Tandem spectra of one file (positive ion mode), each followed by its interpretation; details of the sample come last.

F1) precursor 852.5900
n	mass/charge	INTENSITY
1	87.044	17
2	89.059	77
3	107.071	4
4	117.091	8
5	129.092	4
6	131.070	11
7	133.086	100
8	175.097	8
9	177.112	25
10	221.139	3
Fragments with one fitting formula: 131.070 C6H11O3+, 89.059 C4H9O2+, 87.044 C4H7O2+. tR 6.7 min.

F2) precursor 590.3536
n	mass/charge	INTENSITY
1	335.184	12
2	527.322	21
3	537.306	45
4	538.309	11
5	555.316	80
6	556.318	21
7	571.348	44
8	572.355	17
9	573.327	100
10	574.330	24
Tentative composition C30H48N5O7+. Estimated probability 0.58. tR 6.7 min.
Assigned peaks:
335.184 C19H27O5+
527.322 C29H43N4O5+ (CH5NO2 lost)
537.306 C30H41N4O5+ (2 H2O + NH3 lost)
555.316 C30H43N4O6+ (H2O + NH3 lost)
573.327 C30H45N4O7+ (NH3 lost)

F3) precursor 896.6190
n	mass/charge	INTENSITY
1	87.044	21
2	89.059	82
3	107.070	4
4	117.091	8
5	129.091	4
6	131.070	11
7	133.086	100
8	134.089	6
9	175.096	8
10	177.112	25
Fragments with one fitting formula: 131.070 C6H11O3+, 117.091 C6H13O2+, 89.059 C4H9O2+, 87.044 C4H7O2+. tR 6.7 min.

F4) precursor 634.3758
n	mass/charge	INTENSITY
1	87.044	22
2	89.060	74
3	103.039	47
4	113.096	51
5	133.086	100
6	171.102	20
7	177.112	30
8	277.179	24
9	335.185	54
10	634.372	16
Candidate ion formulas, none certain: C35H56NO7S+ (score 0.08, explains 100%). Fragments with one fitting formula: 171.102 C9H15O3+, 113.096 C7H13O+, 103.039 C4H7O3+, 89.060 C4H9O2+, 87.044 C4H7O2+. tR 6.7 min.

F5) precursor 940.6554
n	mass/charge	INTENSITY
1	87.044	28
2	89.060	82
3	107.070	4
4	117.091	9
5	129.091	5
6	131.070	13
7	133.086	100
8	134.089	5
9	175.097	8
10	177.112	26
Fragments with one fitting formula: 131.070 C6H11O3+, 117.091 C6H13O2+, 89.060 C4H9O2+, 87.044 C4H7O2+. tR 6.7 min.

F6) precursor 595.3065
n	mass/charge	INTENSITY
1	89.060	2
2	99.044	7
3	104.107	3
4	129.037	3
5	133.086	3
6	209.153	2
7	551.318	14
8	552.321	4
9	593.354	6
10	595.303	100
Precursor loses CO2 to 551.318. Fragments with one fitting formula: 104.107 C5H14NO+, 89.060 C4H9O2+. tR 6.8 min.

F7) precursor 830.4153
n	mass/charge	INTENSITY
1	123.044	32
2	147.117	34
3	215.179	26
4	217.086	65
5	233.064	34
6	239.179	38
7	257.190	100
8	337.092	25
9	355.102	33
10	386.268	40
Tentative composition C40H64NO17+. Estimated probability 0.61. tR 6.8 min.
Assigned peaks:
123.044 C7H7O2+
147.117 C11H15+
215.179 C16H23+
217.086 C13H13O3+
233.064 C9H13O7+
239.179 C18H23+
257.190 C18H25O+
337.092 C16H17O8+
355.102 C16H19O9+
386.268 C24H36NO3+

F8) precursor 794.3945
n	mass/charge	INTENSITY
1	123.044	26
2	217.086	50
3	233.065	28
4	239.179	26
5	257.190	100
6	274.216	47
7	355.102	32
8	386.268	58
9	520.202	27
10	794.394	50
Fragments with one fitting formula: 123.044 C7H7O2+. tR 6.8 min.

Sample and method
Species: Ostreopsis
Acquired on: LTQ Orbitrap Elite
This injection: material: culture supernatant; method: HCD 25 fragmentation; extract: PPL solid phase extraction at pH 8
Data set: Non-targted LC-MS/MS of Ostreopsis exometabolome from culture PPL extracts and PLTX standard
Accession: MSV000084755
